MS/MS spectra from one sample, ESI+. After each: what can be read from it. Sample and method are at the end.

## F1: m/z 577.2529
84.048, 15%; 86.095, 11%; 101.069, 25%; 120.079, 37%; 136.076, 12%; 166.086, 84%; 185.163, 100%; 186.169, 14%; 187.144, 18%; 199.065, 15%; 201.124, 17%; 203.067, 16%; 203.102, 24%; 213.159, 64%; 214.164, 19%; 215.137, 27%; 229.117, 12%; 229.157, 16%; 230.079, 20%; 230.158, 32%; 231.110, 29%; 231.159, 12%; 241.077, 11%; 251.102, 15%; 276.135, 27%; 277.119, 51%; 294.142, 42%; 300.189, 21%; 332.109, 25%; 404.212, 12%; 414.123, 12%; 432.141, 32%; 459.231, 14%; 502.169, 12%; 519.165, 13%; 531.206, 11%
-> Small ions: 166.086 C9H12NO2+, 136.076 C8H10NO+, 86.095 C5H12N+. No formula scored well. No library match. Eluted at 3.2 min.

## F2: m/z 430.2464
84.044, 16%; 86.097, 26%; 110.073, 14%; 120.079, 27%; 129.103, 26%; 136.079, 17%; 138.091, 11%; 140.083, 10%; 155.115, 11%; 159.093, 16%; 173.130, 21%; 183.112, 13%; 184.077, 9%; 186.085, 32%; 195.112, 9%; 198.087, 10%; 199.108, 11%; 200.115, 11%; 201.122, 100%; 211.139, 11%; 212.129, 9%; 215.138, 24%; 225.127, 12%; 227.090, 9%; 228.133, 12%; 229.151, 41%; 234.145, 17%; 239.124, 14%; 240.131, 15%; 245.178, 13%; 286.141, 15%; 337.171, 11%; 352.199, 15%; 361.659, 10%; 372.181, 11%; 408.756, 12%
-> Neutral losses: C6H6 to 352.199. Small ions: 84.044 C4H6NO+. Commonly read as 84.044 (glutamate or glutamine fragment), though other structures fit. No formula scored well. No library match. Eluted at 3.2 min.

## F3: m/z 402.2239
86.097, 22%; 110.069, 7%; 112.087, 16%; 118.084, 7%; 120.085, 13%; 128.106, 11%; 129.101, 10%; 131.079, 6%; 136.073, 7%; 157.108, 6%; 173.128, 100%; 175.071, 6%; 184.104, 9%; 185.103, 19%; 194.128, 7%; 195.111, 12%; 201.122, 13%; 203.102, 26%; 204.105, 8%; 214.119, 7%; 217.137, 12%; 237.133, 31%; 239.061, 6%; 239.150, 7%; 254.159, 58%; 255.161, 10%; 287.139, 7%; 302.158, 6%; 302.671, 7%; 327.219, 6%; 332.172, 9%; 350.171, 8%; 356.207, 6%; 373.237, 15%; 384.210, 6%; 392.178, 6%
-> Ion formula probably C18H32N3O7+. This scan alone may not settle the call. Eluted at 3.4 min.
Annotated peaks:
- 384.210: C18H30N3O6+ (loss of H2O)
- 350.171: C17H24N3O5+ (loss of CH8O2)
- 302.158: C14H24NO6+
- 287.139: C16H19N2O3+
- 254.159: C10H24NO6+
- 237.133: C10H21O6+
- 214.119: C9H16N3O3+
- 203.102: C8H15N2O4+
- 201.122: C9H17N2O3+
- 195.111: C10H15N2O2+
- 194.128: C10H16N3O+
- 175.071: C6H11N2O4+
- 173.128: C8H17N2O2+
- 128.106: C7H14NO+
- 112.087: C5H10N3+

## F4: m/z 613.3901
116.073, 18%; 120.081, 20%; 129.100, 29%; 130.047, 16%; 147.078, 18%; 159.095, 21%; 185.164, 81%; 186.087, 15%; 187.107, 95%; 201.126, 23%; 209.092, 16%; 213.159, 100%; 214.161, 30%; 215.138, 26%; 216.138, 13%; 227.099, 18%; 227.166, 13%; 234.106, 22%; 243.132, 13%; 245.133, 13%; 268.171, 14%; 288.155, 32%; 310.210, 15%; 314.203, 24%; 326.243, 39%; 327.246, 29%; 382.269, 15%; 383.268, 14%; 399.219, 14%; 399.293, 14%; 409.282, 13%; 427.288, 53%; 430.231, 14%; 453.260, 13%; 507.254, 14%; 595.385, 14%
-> Ion formula probably C29H53N6O8+. Eluted at 3.4 min.
Annotated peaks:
- 430.231: C20H34N2O8+•
- 399.219: C13H31N6O8+
- 382.269: C20H36N3O4+
- 326.243: C17H32N3O3+
- 314.203: C10H28N5O6+
- 288.155: C12H22N3O5+
- 245.133: C19H17+
- 243.132: C11H19N2O4+
- 227.166: C16H21N+•
- 227.099: C5H15N4O6+
- 216.138: C14H18NO+
- 215.138: C10H19N2O3+
- 213.159: C11H21N2O2+
- 209.092: C10H13N2O3+
- 201.126: C14H17O+
- 187.107: C8H15N2O3+
- 186.087: C7H12N3O3+
- 185.164: C10H21N2O+
- 147.078: C8H9N3+•
- 120.081: C8H10N+

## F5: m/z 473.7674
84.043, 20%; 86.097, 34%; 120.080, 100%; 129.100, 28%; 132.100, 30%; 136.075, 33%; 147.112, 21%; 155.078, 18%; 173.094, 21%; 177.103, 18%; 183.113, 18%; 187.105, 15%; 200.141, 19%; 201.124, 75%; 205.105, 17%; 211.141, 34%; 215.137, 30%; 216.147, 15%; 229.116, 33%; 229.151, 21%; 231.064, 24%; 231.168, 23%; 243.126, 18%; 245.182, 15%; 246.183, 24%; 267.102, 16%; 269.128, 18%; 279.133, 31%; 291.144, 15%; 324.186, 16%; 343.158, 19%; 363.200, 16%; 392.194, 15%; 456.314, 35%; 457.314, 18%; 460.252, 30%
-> Small ions: 120.080 C8H10N+, 86.097 C5H12N+, 84.043 C4H6NO+. Commonly read as 120.080 (phenylalanine immonium), 86.097 (leucine or isoleucine immonium), 84.043 (glutamate or glutamine fragment), though other structures fit. No formula scored well. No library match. Eluted at 3.4 min.

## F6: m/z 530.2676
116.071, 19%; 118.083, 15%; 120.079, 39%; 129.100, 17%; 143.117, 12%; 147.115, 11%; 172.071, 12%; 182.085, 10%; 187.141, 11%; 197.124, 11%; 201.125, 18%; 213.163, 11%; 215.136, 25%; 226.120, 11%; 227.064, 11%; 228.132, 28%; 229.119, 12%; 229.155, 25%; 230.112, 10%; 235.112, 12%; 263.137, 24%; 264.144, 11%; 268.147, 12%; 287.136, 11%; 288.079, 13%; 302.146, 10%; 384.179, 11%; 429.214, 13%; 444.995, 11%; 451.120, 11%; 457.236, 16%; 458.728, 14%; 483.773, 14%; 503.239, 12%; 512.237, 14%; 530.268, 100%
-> Small ions: 147.115 C11H15+, 116.071 C5H10NO2+. No formula scored well. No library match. Eluted at 3.3 min.

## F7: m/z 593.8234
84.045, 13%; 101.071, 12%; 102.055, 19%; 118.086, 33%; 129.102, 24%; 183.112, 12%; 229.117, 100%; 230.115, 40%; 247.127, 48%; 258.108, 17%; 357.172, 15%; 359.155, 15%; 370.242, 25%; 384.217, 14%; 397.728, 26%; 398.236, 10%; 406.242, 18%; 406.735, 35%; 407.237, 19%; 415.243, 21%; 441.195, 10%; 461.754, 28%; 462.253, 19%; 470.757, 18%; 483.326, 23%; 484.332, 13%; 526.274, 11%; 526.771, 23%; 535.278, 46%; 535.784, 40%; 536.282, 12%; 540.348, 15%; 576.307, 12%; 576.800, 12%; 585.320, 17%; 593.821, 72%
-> Small ions: 118.086 C5H12NO2+, 102.055 C4H8NO2+, 101.071 C4H9N2O+, 84.045 C4H6NO+. No formula scored well. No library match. Eluted at 3.2 min.

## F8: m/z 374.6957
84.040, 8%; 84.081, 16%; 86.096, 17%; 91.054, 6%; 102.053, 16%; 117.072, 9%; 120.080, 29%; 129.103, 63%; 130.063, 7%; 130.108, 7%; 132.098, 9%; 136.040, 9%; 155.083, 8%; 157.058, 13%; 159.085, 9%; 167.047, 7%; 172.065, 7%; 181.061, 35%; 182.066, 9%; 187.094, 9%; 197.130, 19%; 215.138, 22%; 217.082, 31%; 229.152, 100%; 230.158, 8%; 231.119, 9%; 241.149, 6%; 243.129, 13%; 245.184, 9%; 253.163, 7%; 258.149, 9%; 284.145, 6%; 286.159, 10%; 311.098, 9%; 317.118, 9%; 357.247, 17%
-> Small ions: 120.080 C8H10N+, 91.054 C7H7+, 86.096 C5H12N+, 84.081 C5H10N+. Commonly read as 120.080 (phenylalanine immonium), 86.096 (leucine or isoleucine immonium), 84.081 (lysine or pipecolate immonium), though other structures fit. No formula scored well. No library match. Eluted at 3.4 min.

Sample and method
Organism: Homo sapiens
MS platform: maXis
Preparation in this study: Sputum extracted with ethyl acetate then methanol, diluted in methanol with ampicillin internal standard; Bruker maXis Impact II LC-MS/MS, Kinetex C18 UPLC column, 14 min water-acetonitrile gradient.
Extract: ethyl acetate and methanol
Clinical group: cystic fibrosis
Material: sputum
Method: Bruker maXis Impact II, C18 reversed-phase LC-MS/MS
Dataset: Longitudinal CF Sputum Samples
Tags: Cystic Fibrosis
Repository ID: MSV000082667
